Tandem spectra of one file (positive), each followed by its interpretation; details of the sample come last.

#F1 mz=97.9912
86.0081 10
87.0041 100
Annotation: Likely magnesium adduct ion: MgC2H4NS+. This scan alone may not settle the call. Confidence 0.89. Retention time: 3.6 min.

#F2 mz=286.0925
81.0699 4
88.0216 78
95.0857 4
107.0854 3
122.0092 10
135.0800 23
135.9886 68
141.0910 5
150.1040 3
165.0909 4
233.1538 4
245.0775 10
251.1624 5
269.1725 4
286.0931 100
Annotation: By mass alone: 141.0910 C8H13O2+. Formula candidates: C13H20NO2S2+, score 0.19. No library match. Retention time: 3.6 min.

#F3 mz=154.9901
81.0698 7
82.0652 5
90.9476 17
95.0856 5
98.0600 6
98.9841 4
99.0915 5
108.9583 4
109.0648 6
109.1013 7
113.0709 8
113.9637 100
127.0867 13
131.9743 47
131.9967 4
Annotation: Likely inorganic or metal-containing ion. Confidence 0.80. Retention time: 3.6 min.

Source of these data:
Source: Homo sapiens
Instrument: Q Exactive
Run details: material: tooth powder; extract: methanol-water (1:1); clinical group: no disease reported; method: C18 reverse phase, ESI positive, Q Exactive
Study: phase2 1000 teeth
